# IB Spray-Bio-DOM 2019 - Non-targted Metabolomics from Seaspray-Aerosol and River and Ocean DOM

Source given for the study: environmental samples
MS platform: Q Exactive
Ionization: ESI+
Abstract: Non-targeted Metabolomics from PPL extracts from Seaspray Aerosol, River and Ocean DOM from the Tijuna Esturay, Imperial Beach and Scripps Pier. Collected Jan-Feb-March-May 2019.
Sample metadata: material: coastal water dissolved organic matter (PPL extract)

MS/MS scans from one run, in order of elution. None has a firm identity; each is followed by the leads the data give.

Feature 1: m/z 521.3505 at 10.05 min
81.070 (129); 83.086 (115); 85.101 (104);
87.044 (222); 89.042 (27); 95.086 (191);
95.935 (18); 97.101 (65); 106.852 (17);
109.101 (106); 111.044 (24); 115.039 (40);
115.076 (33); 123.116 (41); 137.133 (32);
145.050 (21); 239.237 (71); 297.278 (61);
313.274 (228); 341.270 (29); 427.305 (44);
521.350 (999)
Small ions: 145.050 C6H9O4+, 115.076 C6H11O2+, 115.039 C5H7O3+, 111.044 C6H7O2+, 109.101 C8H13+, 97.101 C7H13+, 95.086 C7H11+, 87.044 C4H7O2+, 85.101 C6H13+, 83.086 C6H11+, 81.070 C6H9+. Formula: undetermined. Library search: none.

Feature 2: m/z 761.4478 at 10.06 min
84.930 (23); 184.073 (63); 195.003 (35);
307.224 (39); 325.236 (194) = C17H34NaO4+; 392.037 (25);
535.433 (999) = C31H60NaO5+; 551.250 (116) = C23H44NaO11S+; 573.074 (32);
583.617 (27); 596.906 (28); 761.437 (118)
Probably SQDG 28:0, C37H70O12S, as [M+Na]+. Estimated probability 0.76.

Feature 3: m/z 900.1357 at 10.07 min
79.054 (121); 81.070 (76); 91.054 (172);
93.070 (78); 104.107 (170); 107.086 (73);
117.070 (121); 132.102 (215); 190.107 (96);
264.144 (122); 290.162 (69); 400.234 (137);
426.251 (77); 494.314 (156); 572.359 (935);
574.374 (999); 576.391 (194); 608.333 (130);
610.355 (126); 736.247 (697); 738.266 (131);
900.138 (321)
Small ions: 132.102 C6H14NO2+, 117.070 C9H9+, 107.086 C8H11+, 104.107 C5H14NO+, 93.070 C7H9+, 91.054 C7H7+, 81.070 C6H9+, 79.054 C6H7+. Commonly read as 104.107 (choline), 91.054 (benzyl or tropylium), though other structures fit. Formula: undetermined. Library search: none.

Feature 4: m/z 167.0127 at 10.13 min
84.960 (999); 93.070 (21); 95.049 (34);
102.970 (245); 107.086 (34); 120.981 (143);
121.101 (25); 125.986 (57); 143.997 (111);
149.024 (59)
Likely inorganic or metal-containing ion. Estimated probability 0.80.

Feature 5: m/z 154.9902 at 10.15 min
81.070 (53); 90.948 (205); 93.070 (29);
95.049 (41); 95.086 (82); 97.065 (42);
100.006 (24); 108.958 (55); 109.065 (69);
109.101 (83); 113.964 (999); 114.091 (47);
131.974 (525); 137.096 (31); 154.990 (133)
Reads as iron adduct ion (FeC4H7N2O+). Estimated probability 0.92.

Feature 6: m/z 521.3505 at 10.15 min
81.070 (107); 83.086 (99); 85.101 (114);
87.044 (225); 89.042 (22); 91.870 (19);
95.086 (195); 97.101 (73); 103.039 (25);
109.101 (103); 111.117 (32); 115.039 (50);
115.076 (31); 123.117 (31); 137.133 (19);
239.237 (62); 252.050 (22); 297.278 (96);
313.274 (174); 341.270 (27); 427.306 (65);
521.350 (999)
Small ions: 137.133 C10H17+, 123.117 C9H15+, 115.076 C6H11O2+, 115.039 C5H7O3+, 111.117 C8H15+, 109.101 C8H13+, 103.039 C4H7O3+, 97.101 C7H13+, 95.086 C7H11+, 87.044 C4H7O2+, 85.101 C6H13+, 83.086 C6H11+, 81.070 C6H9+. Formula candidates: C27H53O7S+ 0.10. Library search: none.

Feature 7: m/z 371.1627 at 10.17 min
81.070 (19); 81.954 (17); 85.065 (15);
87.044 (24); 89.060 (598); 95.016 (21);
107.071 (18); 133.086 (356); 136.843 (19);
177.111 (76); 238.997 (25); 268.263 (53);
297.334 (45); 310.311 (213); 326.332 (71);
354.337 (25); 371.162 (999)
Small ions: 133.086 C6H13O3+, 89.060 C4H9O2+. Commonly read as 133.086 (polyethylene glycol unit), 89.060 (polyethylene glycol unit), though other structures fit. Formula: undetermined. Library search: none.

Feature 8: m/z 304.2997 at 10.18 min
80.050 (128) = C5H6N+; 85.101 (7) = C6H13+; 91.054 (116) = C7H7+;
136.112 (19) = C9H14N+; 212.237 (60) = C14H30N+ (loss of C7H8); 263.128 (7);
278.758 (6); 286.185 (7); 295.732 (6);
304.301 (999) = C21H38N+ precursor
[M]+ of C21H38N; a weak lead is Benzododecinium, CCCCCCCCCCCC[N+](C)(C)Cc1ccccc1 or something close to it. Estimated probability 0.68.
Structure candidates for C21H38N [M]+, most likely first: Benzododecinium, CCCCCCCCCCCC[N+](C)(C)Cc1ccccc1: 34%; Cetylpyridinium, CCCCCCCCCCCCCCCC[n+]1ccccc1: 6%; other: 60%

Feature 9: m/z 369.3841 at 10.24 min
85.101 (22); 86.097 (22); 98.984 (34);
187.037 (26); 324.327 (999) = C21H42NO+ (loss of C2H7N); 369.384 (643) = C23H49N2O+ precursor
Likely Stearamidopropyl dimethylamine, CCCCCCCCCCCCCCCCCC(=O)NCCCN(C)C or a close isomer (C23H48N2O, [M+H]+). Class: Fatty Acyls. Estimated probability 0.81.
Structure candidates for C23H48N2O [M+H]+, most likely first: Stearamidopropyl dimethylamine, CCCCCCCCCCCCCCCCCC(=O)NCCCN(C)C: 81%; other: 19%

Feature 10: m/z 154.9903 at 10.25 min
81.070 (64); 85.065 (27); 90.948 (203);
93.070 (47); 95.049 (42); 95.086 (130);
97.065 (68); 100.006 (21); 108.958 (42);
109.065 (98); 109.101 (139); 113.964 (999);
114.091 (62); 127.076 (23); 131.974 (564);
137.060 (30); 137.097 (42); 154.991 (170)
Reads as iron adduct ion (FeC4H7N2O+). Estimated probability 0.92.

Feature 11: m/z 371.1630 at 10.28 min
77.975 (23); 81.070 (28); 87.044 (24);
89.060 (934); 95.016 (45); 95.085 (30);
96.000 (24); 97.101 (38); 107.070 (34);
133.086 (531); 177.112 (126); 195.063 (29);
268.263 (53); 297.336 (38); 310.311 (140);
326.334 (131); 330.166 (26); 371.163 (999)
Small ions: 133.086 C6H13O3+, 89.060 C4H9O2+. Commonly read as 133.086 (polyethylene glycol unit), 89.060 (polyethylene glycol unit), though other structures fit. Formula candidates: C17H27N2O5S+ 0.13. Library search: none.

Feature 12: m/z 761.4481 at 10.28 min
81.070 (28); 173.169 (27); 184.073 (61);
195.003 (29); 256.795 (22); 285.243 (47) = C17H33O3+;
298.089 (21); 307.225 (24); 307.326 (20);
325.235 (173) = C17H34NaO4+; 535.434 (999) = C31H60NaO5+; 551.248 (106);
572.479 (43); 731.879 (25); 761.445 (121) = C37H70NaO12S+ precursor
Probably SQDG 28:0, C37H70O12S, as [M+Na]+. Estimated probability 0.76.

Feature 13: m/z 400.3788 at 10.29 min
95.086 (27); 296.295 (33); 297.299 (173);
311.295 (999) = C20H39O2+ (loss of C4H11NO); 382.405 (65); 400.379 (315) = C24H50NO3+ precursor
C24H50NO3+; most likely C24H50NO3 as [M]+. No structure assigned. Estimated probability 0.80.
Structure candidates for C24H50NO3 [M]+, most likely first: 2-hydroxyethyl-dimethyl-(2-octadecanoyloxyethyl)azanium, CCCCCCCCCCCCCCCCCC(=O)OCC[N+](C)(C)CCO: 49%; other: 51%

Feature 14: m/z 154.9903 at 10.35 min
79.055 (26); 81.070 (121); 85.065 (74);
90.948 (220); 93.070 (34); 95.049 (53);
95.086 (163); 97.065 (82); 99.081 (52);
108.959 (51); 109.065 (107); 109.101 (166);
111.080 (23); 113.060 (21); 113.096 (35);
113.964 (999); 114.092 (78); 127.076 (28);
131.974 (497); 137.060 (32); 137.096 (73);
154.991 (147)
Reads as iron adduct ion (FeC4H7N2O+). Estimated probability 0.92.

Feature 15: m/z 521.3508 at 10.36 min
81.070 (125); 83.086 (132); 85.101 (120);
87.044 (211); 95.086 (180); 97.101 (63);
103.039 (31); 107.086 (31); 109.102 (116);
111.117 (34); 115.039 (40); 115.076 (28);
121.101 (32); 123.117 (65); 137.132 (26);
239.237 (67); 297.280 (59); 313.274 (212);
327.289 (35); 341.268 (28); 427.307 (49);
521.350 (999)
Formula candidates: C27H53O7S+ 0.51. If right, neutral C27H52O7S, [M+H]+. If C27H53O7S+: assigned ions: 341.268 C20H37O4+, 313.274 C19H37O3+, 297.280 C19H37O2+, 239.237 C16H31O+, 137.132 C10H17+, 123.117 C9H15+, 121.101 C9H13+, 115.076 C6H11O2+, 115.039 C5H7O3+, 111.117 C8H15+, 109.102 C8H13+, 107.086 C8H11+, 103.039 C4H7O3+, 97.101 C7H13+, 95.086 C7H11+, 87.044 C4H7O2+, 85.101 C6H13+, 83.086 C6H11+, 81.070 C6H9+. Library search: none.

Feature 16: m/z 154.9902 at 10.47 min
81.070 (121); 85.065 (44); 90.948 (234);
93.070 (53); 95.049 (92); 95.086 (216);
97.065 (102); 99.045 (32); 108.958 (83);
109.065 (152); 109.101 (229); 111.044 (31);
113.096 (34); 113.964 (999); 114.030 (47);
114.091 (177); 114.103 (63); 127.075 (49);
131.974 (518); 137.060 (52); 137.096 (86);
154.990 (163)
Reads as iron adduct ion (FeC4H7N2O+). Estimated probability 0.92.

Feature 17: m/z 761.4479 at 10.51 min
95.086 (31); 107.085 (22); 149.021 (23);
184.074 (76); 195.003 (64); 249.006 (20);
285.244 (45); 313.274 (22); 325.235 (135) = C17H34NaO4+;
535.351 (47); 535.434 (999) = C31H60NaO5+; 551.250 (77) = C23H44NaO11S+;
572.475 (76); 761.446 (112) = C37H70NaO12S+ precursor
Probably SQDG 28:0, C37H70O12S, as [M+Na]+. Estimated probability 0.75.

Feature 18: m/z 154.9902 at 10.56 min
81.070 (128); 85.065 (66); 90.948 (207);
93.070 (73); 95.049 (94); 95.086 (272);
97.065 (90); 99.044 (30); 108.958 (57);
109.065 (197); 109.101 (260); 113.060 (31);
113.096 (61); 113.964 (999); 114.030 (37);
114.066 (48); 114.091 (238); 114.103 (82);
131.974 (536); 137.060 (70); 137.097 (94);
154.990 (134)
Reads as iron adduct ion (FeC4H7N2O+). Estimated probability 0.92.

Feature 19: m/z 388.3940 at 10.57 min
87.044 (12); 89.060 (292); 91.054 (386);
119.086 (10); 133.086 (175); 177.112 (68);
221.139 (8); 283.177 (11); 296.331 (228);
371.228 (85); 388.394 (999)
Ion formula C27H50N+; adduct and structure open. A better scan would help confirm this.

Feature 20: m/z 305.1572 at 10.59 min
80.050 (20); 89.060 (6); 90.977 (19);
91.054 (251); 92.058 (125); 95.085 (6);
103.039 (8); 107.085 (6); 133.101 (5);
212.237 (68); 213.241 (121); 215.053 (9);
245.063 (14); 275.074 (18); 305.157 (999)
Ion formula C12H26NaO7+; adduct and structure open. This ion alone may not settle the call.

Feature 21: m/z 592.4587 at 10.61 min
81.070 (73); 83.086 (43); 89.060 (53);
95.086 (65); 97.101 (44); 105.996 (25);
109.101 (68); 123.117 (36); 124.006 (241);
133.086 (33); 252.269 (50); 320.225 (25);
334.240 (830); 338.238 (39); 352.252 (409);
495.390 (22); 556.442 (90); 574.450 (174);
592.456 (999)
Small ions: 109.101 C8H13+, 97.101 C7H13+, 95.086 C7H11+, 89.060 C4H9O2+, 83.086 C6H11+, 81.070 C6H9+. Formula: undetermined. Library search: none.

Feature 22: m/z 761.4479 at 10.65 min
81.070 (21); 95.086 (31); 105.070 (21);
109.102 (27); 119.086 (21); 149.021 (24);
184.074 (79); 195.003 (33); 230.992 (22);
285.243 (36); 307.224 (22); 313.274 (25);
314.276 (24); 325.235 (130) = C17H34NaO4+; 495.992 (21);
535.434 (999) = C31H60NaO5+; 551.251 (98); 572.477 (123);
761.441 (95) = C37H70NaO12S+ precursor
A weak lead: SQDG 28:0, C37H70O12S, [M+Na]+. A better scan would help confirm this. Estimated probability 0.67.
